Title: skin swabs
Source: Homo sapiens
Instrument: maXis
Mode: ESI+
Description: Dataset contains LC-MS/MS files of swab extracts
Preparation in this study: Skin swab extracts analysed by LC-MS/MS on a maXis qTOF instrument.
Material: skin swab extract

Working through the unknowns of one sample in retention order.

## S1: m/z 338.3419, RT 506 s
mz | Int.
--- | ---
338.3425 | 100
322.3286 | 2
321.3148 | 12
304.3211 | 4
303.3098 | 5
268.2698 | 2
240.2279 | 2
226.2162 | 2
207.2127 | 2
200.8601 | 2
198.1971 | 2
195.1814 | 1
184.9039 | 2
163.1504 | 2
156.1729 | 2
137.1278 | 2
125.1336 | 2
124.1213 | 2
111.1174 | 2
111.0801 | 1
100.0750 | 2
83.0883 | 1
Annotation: Ion formula probably C22H44NO+.

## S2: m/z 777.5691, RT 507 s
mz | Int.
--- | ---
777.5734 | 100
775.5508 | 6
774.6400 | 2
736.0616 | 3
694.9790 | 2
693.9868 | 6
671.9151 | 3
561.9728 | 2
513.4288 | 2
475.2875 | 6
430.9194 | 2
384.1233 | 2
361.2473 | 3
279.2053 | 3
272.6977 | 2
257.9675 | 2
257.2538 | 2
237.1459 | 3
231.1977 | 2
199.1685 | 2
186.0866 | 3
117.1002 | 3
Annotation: Composition C40H82NaO12+; not identified further. This ion alone may not settle the call.

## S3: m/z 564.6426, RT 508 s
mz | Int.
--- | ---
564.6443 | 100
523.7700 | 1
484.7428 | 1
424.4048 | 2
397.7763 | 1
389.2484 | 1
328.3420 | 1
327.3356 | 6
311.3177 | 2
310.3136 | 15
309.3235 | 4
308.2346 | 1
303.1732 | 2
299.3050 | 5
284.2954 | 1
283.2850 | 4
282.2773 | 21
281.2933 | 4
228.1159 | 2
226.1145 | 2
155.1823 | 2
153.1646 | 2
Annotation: Ion formula probably C39H82N+. This scan alone may not settle the call.

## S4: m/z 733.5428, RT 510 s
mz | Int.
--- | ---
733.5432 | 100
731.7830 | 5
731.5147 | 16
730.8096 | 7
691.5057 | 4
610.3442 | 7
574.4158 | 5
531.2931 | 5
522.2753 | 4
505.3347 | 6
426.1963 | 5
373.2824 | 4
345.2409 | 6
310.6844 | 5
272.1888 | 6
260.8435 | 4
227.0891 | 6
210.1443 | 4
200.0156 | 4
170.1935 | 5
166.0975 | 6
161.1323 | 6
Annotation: Ion formula probably C38H78NaO11+. This ion alone may not settle the call.

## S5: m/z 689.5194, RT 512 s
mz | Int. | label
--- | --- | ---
689.5175 | 100 | C36H74NaO10+ (precursor)
471.3047 | 4 | 
371.1008 | 4 | 
363.7880 | 5 | 
343.1371 | 5 | 
320.2658 | 5 | 
317.1868 | 5 | 
301.1898 | 5 | 
292.2108 | 5 | 
271.2130 | 5 | 
263.2229 | 7 | C14H31O4+
262.2291 | 11 | 
261.2170 | 17 | 
252.1698 | 4 | 
251.1589 | 4 | 
241.0984 | 5 | 
208.9289 | 4 | 
198.1388 | 4 | 
175.0934 | 4 | 
128.1521 | 4 | 
101.0576 | 5 | 
83.0840 | 5 | C6H11+
Annotation: Ion C36H74NaO10+, likely [M+Na]+ of C36H74O10; structure open. This ion alone may not settle the call. Estimated probability 0.74.

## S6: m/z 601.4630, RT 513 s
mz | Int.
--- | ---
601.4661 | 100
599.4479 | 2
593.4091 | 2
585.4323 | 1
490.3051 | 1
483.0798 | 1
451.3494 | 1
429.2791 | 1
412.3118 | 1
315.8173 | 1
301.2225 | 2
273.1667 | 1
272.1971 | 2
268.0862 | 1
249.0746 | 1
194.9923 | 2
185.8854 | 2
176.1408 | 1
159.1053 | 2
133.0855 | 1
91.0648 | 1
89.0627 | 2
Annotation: Composition C32H66NaO8+; not identified further. This ion alone may not settle the call.

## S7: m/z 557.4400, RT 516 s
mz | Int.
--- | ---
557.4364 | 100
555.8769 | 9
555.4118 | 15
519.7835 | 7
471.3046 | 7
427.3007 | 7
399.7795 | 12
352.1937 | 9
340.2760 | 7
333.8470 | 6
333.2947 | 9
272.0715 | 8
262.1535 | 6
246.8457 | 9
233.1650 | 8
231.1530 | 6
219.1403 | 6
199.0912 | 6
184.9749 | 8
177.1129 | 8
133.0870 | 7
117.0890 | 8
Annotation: Composition C30H62NaO7+; not identified further. This ion alone may not settle the call.

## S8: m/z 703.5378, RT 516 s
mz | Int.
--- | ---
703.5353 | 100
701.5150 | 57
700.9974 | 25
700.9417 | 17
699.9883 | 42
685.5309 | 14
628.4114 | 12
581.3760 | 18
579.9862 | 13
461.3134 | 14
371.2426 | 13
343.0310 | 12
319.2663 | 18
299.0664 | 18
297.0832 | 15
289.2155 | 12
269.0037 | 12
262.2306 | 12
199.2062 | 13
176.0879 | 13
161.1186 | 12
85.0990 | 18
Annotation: Precursor loses H2O to 685.5309. No formula scored well. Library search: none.

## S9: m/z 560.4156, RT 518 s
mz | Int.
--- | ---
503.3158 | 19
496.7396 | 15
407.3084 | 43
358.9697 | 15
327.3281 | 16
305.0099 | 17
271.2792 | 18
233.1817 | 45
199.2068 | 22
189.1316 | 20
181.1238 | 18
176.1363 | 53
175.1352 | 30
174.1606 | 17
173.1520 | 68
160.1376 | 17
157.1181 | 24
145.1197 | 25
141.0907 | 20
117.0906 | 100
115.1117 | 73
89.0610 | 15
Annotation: Low-mass fragments fit 174.1606 C8H20N3O+, 89.0610 C4H9O2+. No formula scored well. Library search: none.

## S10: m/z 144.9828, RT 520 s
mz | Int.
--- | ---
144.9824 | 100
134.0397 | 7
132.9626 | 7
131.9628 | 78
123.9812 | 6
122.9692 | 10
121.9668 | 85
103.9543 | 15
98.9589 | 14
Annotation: Likely iron adduct ion: FeC3H7NO2+. This scan alone may not settle the call. Estimated probability 0.93.

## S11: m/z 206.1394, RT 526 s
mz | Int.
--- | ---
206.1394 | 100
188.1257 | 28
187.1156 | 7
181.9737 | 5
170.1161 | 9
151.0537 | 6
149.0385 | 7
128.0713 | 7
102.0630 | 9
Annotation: Ion formula probably C9H20NO4+.

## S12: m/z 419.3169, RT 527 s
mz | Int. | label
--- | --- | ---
380.9827 | 11 | 
338.7995 | 15 | 
293.1764 | 47 | C17H25O4+
282.9661 | 4 | 
276.1656 | 23 | 
275.1669 | 33 | C17H23O3+
267.2118 | 24 | 
250.0877 | 15 | 
248.8560 | 22 | 
231.0832 | 20 | 
168.0374 | 27 | 
167.0356 | 20 | C8H7O4+
150.0292 | 33 | 
149.0215 | 100 | C8H5O3+
139.1522 | 15 | 
128.1504 | 17 | 
127.1471 | 69 | C9H19+
85.1036 | 17 | 
Annotation: Ion C26H43O4+, likely [M+H]+ of C26H42O4; structure open. Class: Benzene and substituted derivatives. This scan alone may not settle the call. Estimated probability 0.81.
Ranked candidates for C26H42O4 [M+H]+: Diisononyl phthalate, CC(C)CCCCCCOC(=O)c1ccccc1C(=O)OCCCCCCC(C)C (0.17); Octyl decyl phthalate, CCCCCCCCCCOC(=O)c1ccccc1C(=O)OCCCCCCCC (0.03); bis(3,4,4-trimethylhexyl) benzene-1,2-dicarboxylate, CCC(C)(C)C(C)CCOC(=O)c1ccccc1C(=O)OCCC(C)C(C)(C)CC (0.03); bis(4,5,5-trimethylhexyl) benzene-1,2-dicarboxylate, CC(CCCOC(=O)c1ccccc1C(=O)OCCCC(C)C(C)(C)C)C(C)(C)C (0.03); something else (0.74)

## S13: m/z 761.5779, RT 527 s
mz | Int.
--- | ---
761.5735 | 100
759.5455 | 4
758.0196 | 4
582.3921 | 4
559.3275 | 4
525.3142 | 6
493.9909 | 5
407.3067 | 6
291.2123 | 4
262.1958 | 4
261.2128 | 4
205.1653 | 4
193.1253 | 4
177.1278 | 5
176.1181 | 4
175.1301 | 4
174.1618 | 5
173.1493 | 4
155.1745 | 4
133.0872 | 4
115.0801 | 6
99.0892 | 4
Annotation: Ion formula probably C42H83NO8P+. The selected precursor is its M+1 isotope peak.

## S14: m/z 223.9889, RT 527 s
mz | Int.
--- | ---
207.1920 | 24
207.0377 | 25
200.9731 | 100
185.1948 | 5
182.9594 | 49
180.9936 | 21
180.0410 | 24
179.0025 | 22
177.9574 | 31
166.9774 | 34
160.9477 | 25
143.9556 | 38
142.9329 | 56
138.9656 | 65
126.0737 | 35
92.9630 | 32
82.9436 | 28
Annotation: Likely inorganic or metal-containing ion. This scan alone may not settle the call. Estimated probability 0.74.

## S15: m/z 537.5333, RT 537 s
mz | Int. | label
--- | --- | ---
537.5372 | 56 | C34H69N2O2+ (precursor)
499.2668 | 7 | 
494.8106 | 6 | 
489.8086 | 9 | 
479.2957 | 4 | 
477.2904 | 8 | 
471.7894 | 8 | 
408.7831 | 7 | 
318.7850 | 10 | 
310.3111 | 5 | C20H40NO+
301.3268 | 4 | 
300.3109 | 5 | 
299.3047 | 24 | C18H39N2O+
298.2726 | 6 | C18H36NO2+
289.7932 | 4 | 
283.2826 | 12 | 
282.2812 | 100 | C18H36NO+
281.2943 | 19 | C18H37N2+
274.8086 | 7 | 
253.0312 | 4 | 
246.8068 | 4 | 
234.1792 | 4 | 
Annotation: Ion formula probably C34H69N2O2+. Estimated probability 0.51.
Ranked candidates for C34H68N2O2 [M+H]+: N-[2-(hexadecanoylamino)ethyl]hexadecanamide, CCCCCCCCCCCCCCCC(=O)NCCNC(=O)CCCCCCCCCCCCCCC (0.29); something else (0.71)

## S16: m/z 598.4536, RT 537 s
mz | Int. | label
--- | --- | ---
596.4882 | 11 | 
543.3959 | 12 | 
485.3687 | 11 | 
479.3686 | 12 | C29H51O5+
407.2989 | 11 | C21H43O7+
371.2407 | 12 | 
369.2609 | 12 | 
289.2341 | 15 | C16H33O4+
272.2366 | 13 | C19H30N+
272.1906 | 15 | 
240.0764 | 11 | 
233.1719 | 53 | C12H25O4+
231.1945 | 63 | C13H27O3+
214.1537 | 29 | 
207.0401 | 14 | 
185.1317 | 12 | C14H17+
178.9994 | 12 | 
175.1327 | 18 | C9H19O3+
173.1540 | 63 | C10H21O2+
117.0898 | 60 | C6H13O2+
115.1117 | 100 | C7H15O+
81.0312 | 20 | 
Annotation: Ion C30H64NO10+, likely [M+NH4]+ of C30H60O10; structure open. Estimated probability 0.72.

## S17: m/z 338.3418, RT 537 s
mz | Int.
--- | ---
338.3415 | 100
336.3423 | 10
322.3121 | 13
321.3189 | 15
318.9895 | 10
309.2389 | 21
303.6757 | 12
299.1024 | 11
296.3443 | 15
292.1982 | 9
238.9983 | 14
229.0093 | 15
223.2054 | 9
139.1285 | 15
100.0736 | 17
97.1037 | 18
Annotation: Ion formula probably C22H44NO+. This scan alone may not settle the call.

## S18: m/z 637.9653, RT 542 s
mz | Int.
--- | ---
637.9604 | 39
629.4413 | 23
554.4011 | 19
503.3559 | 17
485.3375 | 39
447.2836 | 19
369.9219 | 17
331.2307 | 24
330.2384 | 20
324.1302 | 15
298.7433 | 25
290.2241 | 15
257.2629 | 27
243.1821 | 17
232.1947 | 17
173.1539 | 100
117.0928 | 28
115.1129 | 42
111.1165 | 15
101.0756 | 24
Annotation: Low-mass fragments fit 117.0928 C6H13O2+, 111.1165 C8H15+. No formula scored well. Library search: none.

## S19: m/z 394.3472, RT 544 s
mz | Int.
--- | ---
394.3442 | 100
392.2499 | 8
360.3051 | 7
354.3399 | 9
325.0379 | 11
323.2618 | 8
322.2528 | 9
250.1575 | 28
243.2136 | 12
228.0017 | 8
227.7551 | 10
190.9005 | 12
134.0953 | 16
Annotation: Ion formula probably C28H44N+.

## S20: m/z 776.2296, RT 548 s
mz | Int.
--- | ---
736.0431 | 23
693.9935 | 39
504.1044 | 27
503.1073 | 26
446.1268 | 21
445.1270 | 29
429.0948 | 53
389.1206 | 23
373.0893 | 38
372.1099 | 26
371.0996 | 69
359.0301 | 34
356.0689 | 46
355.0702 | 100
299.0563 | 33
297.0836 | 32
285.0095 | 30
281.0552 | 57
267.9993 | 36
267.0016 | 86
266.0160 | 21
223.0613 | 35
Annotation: Likely siloxane background ion. This scan alone may not settle the call. Estimated probability 0.81.

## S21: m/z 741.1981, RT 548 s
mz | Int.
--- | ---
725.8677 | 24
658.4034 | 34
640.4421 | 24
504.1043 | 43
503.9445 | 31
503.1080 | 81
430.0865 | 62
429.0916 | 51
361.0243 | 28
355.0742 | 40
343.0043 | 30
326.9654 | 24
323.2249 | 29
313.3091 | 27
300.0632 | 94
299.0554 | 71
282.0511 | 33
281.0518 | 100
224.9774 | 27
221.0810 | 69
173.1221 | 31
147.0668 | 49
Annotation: Likely siloxane background ion. This scan alone may not settle the call. Estimated probability 0.88.

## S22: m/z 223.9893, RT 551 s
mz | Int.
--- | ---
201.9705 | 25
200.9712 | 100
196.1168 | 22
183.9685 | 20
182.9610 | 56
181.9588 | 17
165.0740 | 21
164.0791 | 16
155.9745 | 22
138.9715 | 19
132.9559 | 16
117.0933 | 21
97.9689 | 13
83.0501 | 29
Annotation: Likely inorganic or metal-containing ion. This scan alone may not settle the call. Estimated probability 0.76.
